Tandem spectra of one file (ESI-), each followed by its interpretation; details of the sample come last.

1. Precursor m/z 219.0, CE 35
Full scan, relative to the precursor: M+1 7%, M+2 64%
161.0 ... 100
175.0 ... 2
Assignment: Ion formula probably C8H5Cl2O3-. RT 47.7 min.

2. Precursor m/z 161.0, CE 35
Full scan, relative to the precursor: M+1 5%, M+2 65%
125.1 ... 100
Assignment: Ion formula probably C6H3Cl2O-. Possibly formed in the source. RT 47.8 min.

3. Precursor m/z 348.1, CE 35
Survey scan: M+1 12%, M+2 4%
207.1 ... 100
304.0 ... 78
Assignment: Ion formula probably C16H18N3O4S-. A better scan would help confirm this. RT 47.7 min.

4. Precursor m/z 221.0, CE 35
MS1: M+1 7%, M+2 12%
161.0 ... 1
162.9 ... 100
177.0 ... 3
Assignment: Composition C8H5Cl2O3-; not identified further. The selected precursor is its M+2 isotope peak. RT 47.7 min.

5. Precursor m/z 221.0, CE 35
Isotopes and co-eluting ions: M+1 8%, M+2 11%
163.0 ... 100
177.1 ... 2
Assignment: Ion formula probably C8H5Cl2O3-. The selected precursor is its M+2 isotope peak. RT 47.7 min.

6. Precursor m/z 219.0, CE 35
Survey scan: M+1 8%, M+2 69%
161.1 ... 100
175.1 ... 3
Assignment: Ion formula probably C8H5Cl2O3-. A better scan would help confirm this. RT 47.7 min.

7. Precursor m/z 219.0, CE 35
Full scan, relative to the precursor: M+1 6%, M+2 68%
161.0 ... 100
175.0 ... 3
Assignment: Ion formula probably C8H5Cl2O3-. A better scan would help confirm this. RT 47.8 min.

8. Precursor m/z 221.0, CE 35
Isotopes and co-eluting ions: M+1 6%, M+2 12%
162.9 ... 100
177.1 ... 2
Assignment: Composition C8H5Cl2O3-; not identified further. The selected precursor is its M+2 isotope peak. RT 47.8 min.

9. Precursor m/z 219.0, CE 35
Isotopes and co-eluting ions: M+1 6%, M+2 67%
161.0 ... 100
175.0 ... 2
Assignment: Composition C8H5Cl2O3-; not identified further. A better scan would help confirm this. RT 47.7 min.

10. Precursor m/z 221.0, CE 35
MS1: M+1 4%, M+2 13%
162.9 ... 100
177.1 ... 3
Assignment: Ion formula probably C8H5Cl2O3-. The selected precursor is its M+2 isotope peak. RT 47.8 min.

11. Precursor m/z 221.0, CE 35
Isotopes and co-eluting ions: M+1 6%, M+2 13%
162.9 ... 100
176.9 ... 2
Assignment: Composition C8H5Cl2O3-; not identified further. The selected precursor is its M+2 isotope peak. RT 47.7 min.

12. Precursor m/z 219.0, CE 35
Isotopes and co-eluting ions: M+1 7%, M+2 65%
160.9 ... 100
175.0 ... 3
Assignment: Ion formula probably C8H5Cl2O3-. A better scan would help confirm this. RT 47.8 min.

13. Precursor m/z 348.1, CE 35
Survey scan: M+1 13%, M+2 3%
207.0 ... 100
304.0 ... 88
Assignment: [M-H]- of C16H19N3O4S; a weak lead is Ampicillin, CC1(C)SC2C(NC(=O)C(N)c3ccccc3)C(=O)N2C1C(=O)O or something close to it. A better scan would help confirm this. RT 47.6 min.
Possible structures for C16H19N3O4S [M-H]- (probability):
- Ampicillin, CC1(C)SC2C(NC(=O)C(N)c3ccccc3)C(=O)N2C1C(=O)O 0.54
- Penicillin T, CC1(C)SC2C(NC(=O)Cc3ccc(N)cc3)C(=O)N2C1C(=O)O 0.04
- other 0.42

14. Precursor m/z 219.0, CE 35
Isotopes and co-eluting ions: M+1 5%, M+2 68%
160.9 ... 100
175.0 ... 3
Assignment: Composition C8H5Cl2O3-; not identified further. A better scan would help confirm this. RT 47.6 min.

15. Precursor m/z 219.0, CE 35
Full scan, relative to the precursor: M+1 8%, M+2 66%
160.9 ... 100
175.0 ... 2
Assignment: Composition C8H5Cl2O3-; not identified further. A better scan would help confirm this. RT 47.7 min.

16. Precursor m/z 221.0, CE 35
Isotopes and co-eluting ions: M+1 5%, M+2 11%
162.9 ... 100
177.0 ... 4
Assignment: Composition C8H5Cl2O3-; not identified further. The selected precursor is its M+2 isotope peak. RT 47.6 min.

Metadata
Listed for the study as a whole: Jatropha curcas, blank sample
Acquired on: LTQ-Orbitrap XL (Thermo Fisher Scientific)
This injection: isolate: KDRI2022_SE15_JC0002; tissue: fruit; dev stage: stage 2
Study: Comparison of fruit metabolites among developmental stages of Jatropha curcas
